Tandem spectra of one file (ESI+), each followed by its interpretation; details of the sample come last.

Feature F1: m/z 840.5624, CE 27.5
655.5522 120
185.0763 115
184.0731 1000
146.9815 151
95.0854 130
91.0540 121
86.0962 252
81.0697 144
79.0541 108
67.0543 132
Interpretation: By mass alone: 95.0854 C7H11+, 91.0540 C7H7+, 86.0962 C5H12N+, 81.0697 C6H9+, 79.0541 C6H7+, 67.0543 C5H7+. No confident formula. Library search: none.

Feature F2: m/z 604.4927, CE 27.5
263.1635 330 C16H23O3+
257.2107 660 C15H29O3+
177.1270 533 C12H17O+
109.1010 549 C8H13+
95.0854 999 C7H11+
83.0853 390 C6H11+
81.0697 1000 C6H9+
71.0855 442 C5H11+
67.0542 747 C5H7+
57.0701 517 C4H9+
Interpretation: Tentative composition C37H66NO5+.

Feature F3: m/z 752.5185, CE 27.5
569.4531 207
184.0731 312
146.9815 1000 C2H5NaO4P+
109.1009 51 C8H13+
95.0853 98 C7H11+
86.0963 551 C5H12N+
81.0698 91 C6H9+
71.0729 64
67.0542 66 C5H7+
57.0700 51 C4H9+
Interpretation: C40H76NNaO8P+; most likely C40H76NO8P as [M+Na]+. No structure assigned. Likely class: Glycerophospholipids.

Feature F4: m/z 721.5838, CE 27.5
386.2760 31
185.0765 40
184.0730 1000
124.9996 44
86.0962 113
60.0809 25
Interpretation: Tentative formulas, best first: C39H82N2O7P+, score 0.83. Assuming C39H82N2O7P+: fragment formulas: 124.9996 C2H6O4P+, 86.0962 C5H12N+. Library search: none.

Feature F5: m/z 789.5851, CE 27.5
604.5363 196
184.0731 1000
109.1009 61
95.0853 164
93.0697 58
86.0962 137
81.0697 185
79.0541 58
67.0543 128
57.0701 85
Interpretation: By mass alone: 109.1009 C8H13+, 95.0853 C7H11+, 93.0697 C7H9+, 86.0962 C5H12N+, 81.0697 C6H9+, 79.0541 C6H7+, 67.0543 C5H7+, 57.0701 C4H9+. No confident formula. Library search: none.

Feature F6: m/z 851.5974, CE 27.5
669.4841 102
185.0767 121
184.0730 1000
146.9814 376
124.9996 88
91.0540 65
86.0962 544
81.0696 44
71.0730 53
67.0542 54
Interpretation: By mass alone: 91.0540 C7H7+, 86.0962 C5H12N+, 67.0542 C5H7+. No confident formula. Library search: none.

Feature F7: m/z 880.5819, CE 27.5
184.0730 1000
124.9998 58 C2H6O4P+
86.0962 174 C5H12N+
Interpretation: Tentative composition C52H83NO8P+.

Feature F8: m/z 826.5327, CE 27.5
643.4667 63
185.0765 43
184.0731 1000
146.9815 345 C2H5NaO4P+
124.9995 88
95.0853 40 C7H11+
91.0540 50 C7H7+
86.0962 449 C5H12N+
71.0728 71
68.9790 69
Interpretation: Tentative composition C46H78NNaO8P+.

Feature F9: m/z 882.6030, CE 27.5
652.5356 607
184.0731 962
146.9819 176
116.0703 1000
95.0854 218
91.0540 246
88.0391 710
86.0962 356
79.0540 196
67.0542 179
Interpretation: By mass alone: 116.0703 C5H10NO2+, 95.0854 C7H11+, 91.0540 C7H7+, 88.0391 C3H6NO2+, 86.0962 C5H12N+, 79.0540 C6H7+, 67.0542 C5H7+. No confident formula. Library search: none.

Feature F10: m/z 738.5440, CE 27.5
597.4867 296 C39H65O4+
313.2727 1000 C19H37O3+
131.0854 237 C10H11+
95.0854 402 C7H11+
93.0698 222 C7H9+
91.0540 300 C7H7+
81.0697 294 C6H9+
71.0855 263 C5H11+
67.0542 273 C5H7+
57.0701 274 C4H9+
Interpretation: Tentative composition C42H77NO7P+.

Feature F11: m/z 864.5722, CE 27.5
651.5310 210 C36H76O7P+
184.0730 1000
116.0703 510 C5H10NO2+
95.0852 169 C7H11+
91.0540 141 C7H7+
88.0391 367 C3H6NO2+
86.0961 150 C5H12N+
81.0697 128 C6H9+
79.0539 92 C6H7+
67.0542 124 C5H7+
Interpretation: C48H83NO10P+; most likely C48H82NO10P as [M+H]+. No structure assigned.

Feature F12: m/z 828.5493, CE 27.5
645.4823 191
184.0730 207
146.9814 1000 C2H5NaO4P+
95.0853 81 C7H11+
91.0540 92 C7H7+
86.0962 794 C5H12N+
81.0697 83 C6H9+
79.0540 53 C6H7+
71.0729 157
67.0541 93 C5H7+
Interpretation: C46H80NNaO8P+; most likely C46H80NO8P as [M+Na]+. No structure assigned. Likely class: Glycerophospholipids.

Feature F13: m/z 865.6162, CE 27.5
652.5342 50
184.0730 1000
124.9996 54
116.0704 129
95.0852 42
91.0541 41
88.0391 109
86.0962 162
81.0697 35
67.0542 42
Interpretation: By mass alone: 116.0704 C5H10NO2+, 88.0391 C3H6NO2+, 86.0962 C5H12N+. No confident formula. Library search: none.

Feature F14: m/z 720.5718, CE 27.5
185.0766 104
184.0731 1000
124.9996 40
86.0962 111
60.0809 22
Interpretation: Likely the lipid SM 34:1;O3 (C39H79N2O7P, [M+H]+). What was isolated is the M+1 isotope of that ion.

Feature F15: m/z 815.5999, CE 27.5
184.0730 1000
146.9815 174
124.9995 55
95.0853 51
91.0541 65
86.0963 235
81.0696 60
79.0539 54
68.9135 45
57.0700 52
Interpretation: By mass alone: 95.0853 C7H11+, 91.0541 C7H7+, 86.0963 C5H12N+, 81.0696 C6H9+, 79.0539 C6H7+, 57.0700 C4H9+. No confident formula. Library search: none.

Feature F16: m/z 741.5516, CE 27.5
600.5057 286
558.4825 139
184.0731 1000
95.0852 316 C7H11+
86.0962 547 C5H12N+
81.0697 314 C6H9+
67.0542 256 C5H7+
Interpretation: Tentative composition C39H79N2NaO7P+. Another ion of the same compound would help confirm this.

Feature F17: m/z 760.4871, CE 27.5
186.0773 333
185.0767 332
184.0729 1000
164.0080 220 C2H8NNaO4P+
120.9659 378
86.0961 207 C5H12N+
Interpretation: Tentative composition C41H72NNaO8P+. Likely class: Glycerophospholipids.

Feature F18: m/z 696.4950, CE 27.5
361.2728 1000 C23H37O3+
336.2288 947 C16H35NO4P+
238.2523 426 C16H32N+
119.0854 377 C9H11+
95.0853 357 C7H11+
93.0697 343 C7H9+
91.0540 390 C7H7+
81.0697 392 C6H9+
79.0541 317 C6H7+
67.0542 385 C5H7+
Interpretation: C39H71NO7P+; most likely C39H70NO7P as [M+H]+. No structure assigned. Likely class: Glycerophospholipids.

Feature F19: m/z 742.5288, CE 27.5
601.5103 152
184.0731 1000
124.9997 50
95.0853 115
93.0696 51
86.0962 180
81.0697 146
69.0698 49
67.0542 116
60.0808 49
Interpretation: Mass differences fit C2H8NO4P to 601.5103. Tentative formulas, best first: C41H78NO6P2+, score 0.65. Assuming C41H78NO6P2+: assigned ions: 95.0853 C7H11+, 93.0696 C7H9+, 86.0962 C5H12N+, 81.0697 C6H9+, 69.0698 C5H9+, 67.0542 C5H7+, 60.0808 C3H10N+. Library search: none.

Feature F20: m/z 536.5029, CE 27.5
518.4911 26
299.0610 80
280.2627 104 C18H34NO+
263.2560 76
262.2524 1000 C18H32N+
250.2524 71 C17H32N+
167.0552 22
95.0854 23
82.0649 31
81.0697 20
Interpretation: Tentatively the lipid Cer 34:2;O2 (C34H65NO3, [M+H]+).

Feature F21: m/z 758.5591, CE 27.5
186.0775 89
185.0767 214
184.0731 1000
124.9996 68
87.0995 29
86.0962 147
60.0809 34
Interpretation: Likely the lipid PC 34:3 (C42H78NO8P, [M+H]+). What was isolated is the M+2 isotope of that ion.

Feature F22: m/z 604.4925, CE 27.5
337.2727 1000 C21H37O3+
285.2424 989 C17H33O3+
263.1637 378 C16H23O3+
257.2105 965 C15H29O3+
207.1011 292 C12H15O3+
177.1270 512 C12H17O+
95.0853 480 C7H11+
81.0697 431 C6H9+
67.0542 350 C5H7+
57.0701 262 C4H9+
Interpretation: Tentative composition C37H66NO5+.

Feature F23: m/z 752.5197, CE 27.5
569.4525 106
184.0731 1000
146.9815 595 C2H5NaO4P+
124.9995 76
109.1009 45 C8H13+
95.0855 82 C7H11+
86.0963 458 C5H12N+
81.0698 70 C6H9+
71.0727 46
67.0543 58 C5H7+
Interpretation: Tentative composition C40H76NNaO8P+. Likely class: Glycerophospholipids.

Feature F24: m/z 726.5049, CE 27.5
585.4865 394
299.2575 1000 C18H35O3+
184.0730 734
146.9816 263 C2H5NaO4P+
95.0853 409 C7H11+
91.0539 269 C7H7+
86.0962 266 C5H12N+
81.0697 363 C6H9+
67.0542 331 C5H7+
57.0701 278 C4H9+
Interpretation: Tentative composition C38H74NNaO8P+. Another ion of the same compound would help confirm this.

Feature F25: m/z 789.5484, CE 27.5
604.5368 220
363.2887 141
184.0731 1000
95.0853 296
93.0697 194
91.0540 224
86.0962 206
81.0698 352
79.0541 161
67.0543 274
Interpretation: Likely the lipid PS 36:2 (C42H78NO10P, [M+H]+). What was isolated is the M+1 isotope of that ion.

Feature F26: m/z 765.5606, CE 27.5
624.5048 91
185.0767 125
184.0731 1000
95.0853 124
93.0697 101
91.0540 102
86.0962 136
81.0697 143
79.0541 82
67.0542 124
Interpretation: Likely the lipid PC O-36:6 (C44H78NO7P, [M+H]+). What was isolated is the M+1 isotope of that ion.

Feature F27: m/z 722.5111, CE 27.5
387.2885 529 C25H39O3+
362.2430 477
361.2728 497 C23H37O3+
336.2290 266 C16H35NO4P+
184.0731 1000
119.0854 270 C9H11+
95.0853 339 C7H11+
91.0540 340 C7H7+
81.0697 324 C6H9+
67.0542 271 C5H7+
Interpretation: Tentative composition C41H73NO7P+. Likely class: Glycerophospholipids.

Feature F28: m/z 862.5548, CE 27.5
236.0289 1000 C5H12NNaO6P+
156.0624 20
138.0523 327 C5H9NNaO2+
120.9659 359
116.0704 120 C5H10NO2+
88.0391 59 C3H6NO2+
Interpretation: Likely the lipid PS 40:4 (C46H82NO10P, [M+Na]+).

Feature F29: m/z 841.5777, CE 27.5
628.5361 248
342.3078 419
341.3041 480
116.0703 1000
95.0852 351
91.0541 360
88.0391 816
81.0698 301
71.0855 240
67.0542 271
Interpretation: Likely the lipid PS 40:4 (C46H82NO10P, [M+H]+). What was isolated is the M+1 isotope of that ion.

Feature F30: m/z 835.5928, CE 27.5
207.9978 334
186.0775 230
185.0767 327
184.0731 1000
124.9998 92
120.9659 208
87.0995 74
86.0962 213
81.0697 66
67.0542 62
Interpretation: By mass alone: 86.0962 C5H12N+, 81.0697 C6H9+, 67.0542 C5H7+. No confident formula. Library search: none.
